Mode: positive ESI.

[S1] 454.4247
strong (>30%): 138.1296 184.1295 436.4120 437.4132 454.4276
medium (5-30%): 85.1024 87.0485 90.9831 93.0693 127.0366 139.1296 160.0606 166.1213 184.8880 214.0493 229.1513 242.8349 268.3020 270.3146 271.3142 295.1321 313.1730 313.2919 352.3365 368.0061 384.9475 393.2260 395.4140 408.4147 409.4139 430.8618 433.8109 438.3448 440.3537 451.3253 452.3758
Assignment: Ion formula C28H56NO3+; adduct and structure open. A better scan would help confirm this. Retention time: 494 s.

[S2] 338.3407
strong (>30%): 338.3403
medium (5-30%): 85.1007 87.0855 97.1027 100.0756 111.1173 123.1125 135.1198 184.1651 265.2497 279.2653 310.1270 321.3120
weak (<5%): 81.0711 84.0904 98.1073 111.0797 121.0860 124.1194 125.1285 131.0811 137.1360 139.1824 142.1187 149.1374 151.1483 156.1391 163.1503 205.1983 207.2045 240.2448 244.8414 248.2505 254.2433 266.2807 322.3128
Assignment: Peaks explained: 321.3120 C22H41O+, 279.2653 C19H35O+, 100.0756 C5H10NO+, 97.1027 C7H13+. Likely the lipid FA 22:1 amide (C22H43NO, [M+H]+). Retention time: 495 s.

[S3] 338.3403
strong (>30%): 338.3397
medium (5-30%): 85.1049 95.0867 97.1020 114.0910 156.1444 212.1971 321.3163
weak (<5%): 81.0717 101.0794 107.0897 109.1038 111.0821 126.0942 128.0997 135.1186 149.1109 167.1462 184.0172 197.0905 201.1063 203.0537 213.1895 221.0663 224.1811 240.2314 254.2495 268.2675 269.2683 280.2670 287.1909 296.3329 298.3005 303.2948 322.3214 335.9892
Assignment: Fragments: 321.3163 C22H41O+, 114.0910 C6H12NO+, 97.1020 C7H13+, 95.0867 C7H11+. Tentative composition C22H44NO+. Retention time: 497 s.

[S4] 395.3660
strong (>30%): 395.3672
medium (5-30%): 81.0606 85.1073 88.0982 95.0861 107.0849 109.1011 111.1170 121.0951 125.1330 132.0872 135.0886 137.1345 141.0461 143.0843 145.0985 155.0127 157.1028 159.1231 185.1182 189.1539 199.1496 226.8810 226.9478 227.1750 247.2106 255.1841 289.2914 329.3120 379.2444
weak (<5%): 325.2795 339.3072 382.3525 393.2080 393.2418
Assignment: Tentative composition C29H47+. A better scan would help confirm this. Retention time: 497 s.

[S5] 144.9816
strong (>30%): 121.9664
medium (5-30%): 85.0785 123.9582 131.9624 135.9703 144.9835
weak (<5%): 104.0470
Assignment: Ion formula C5H2N2NaS+; adduct and structure open. A better scan would help confirm this. Some main peaks are unassigned, so the spectrum may be mixed. Retention time: 499 s.

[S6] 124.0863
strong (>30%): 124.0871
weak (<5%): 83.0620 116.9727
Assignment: Ion formula C6H10N3+; adduct and structure open. A better scan would help confirm this. Estimated probability 0.98. Retention time: 503 s.

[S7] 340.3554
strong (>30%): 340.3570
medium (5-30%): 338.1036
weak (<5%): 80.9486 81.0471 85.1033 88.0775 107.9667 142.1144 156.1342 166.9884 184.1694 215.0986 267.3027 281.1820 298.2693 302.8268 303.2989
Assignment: Tentative composition C22H46NO+. A better scan would help confirm this. Retention time: 507 s.

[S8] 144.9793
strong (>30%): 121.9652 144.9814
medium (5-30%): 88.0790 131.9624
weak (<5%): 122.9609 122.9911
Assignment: Tentative composition C2H7ClO3P+. A better scan would help confirm this. Some main peaks are unassigned, so the spectrum may be mixed. Retention time: 508 s.

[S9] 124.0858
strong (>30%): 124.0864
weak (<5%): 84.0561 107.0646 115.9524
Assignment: Ion formula C6H10N3+; adduct and structure open. A better scan would help confirm this. Retention time: 509 s.

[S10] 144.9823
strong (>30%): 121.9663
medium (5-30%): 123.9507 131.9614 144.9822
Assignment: Tentative composition C2H7ClO3P+. A better scan would help confirm this. Some main peaks are unassigned, so the spectrum may be mixed. Retention time: 509 s.

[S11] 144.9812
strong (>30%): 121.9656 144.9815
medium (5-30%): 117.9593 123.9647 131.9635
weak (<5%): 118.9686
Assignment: Likely inorganic or metal-containing ion. Estimated probability 0.80. Retention time: 511 s.

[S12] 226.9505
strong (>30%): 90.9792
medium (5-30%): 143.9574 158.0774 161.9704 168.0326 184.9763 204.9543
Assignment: Likely salt cluster ion: C3H3O6Na4+. A better scan would help confirm this. Estimated probability 0.95. Retention time: 522 s.

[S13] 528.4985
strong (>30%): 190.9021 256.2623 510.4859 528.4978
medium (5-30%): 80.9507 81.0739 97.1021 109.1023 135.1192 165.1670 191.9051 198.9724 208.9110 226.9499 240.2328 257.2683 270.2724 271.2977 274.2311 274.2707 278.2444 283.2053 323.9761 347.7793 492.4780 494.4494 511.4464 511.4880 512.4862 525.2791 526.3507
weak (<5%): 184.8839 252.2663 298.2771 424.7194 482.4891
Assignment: Main product ions: 510.4859 C32H64NO3+, 256.2623 C16H34NO+. C32H66NO4+; most likely C32H65NO4 as [M+H]+. No structure assigned. Retention time: 526 s.

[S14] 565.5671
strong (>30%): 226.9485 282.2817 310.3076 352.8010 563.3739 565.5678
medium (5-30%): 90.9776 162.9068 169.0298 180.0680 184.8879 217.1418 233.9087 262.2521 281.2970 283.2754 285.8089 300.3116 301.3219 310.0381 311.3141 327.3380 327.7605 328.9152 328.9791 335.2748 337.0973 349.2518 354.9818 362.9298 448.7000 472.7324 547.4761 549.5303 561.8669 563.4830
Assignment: Tentative composition C36H73N2O2+. A better scan would help confirm this. Retention time: 526 s.

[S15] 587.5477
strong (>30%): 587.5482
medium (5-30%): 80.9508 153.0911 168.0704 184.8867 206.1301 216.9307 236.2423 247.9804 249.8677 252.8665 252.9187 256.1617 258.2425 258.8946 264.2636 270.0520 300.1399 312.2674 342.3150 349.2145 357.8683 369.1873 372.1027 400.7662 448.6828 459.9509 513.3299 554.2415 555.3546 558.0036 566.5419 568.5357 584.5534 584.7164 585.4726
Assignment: Tentative composition C36H72N2NaO2+. Another ion of the same compound would help confirm this. Retention time: 526 s.

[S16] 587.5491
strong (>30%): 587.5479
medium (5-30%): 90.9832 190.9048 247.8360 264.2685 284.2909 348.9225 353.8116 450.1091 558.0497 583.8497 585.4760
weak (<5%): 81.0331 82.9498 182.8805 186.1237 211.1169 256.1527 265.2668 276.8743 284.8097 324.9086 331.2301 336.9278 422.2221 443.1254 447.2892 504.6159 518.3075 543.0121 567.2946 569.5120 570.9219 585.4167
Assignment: Tentative composition C36H72N2NaO2+. Another ion of the same compound would help confirm this. Retention time: 527 s.

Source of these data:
Source: Homo sapiens
Instrument: impact
Preparation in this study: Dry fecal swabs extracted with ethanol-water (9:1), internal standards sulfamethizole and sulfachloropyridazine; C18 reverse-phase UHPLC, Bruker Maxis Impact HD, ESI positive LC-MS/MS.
Sample: material: feces; method: C18 reverse phase, ESI positive, Maxis Impact HD; clinical group: healthy; extract: ethanol-water (9:1); time: day 6
Title: Malawi Legume Study
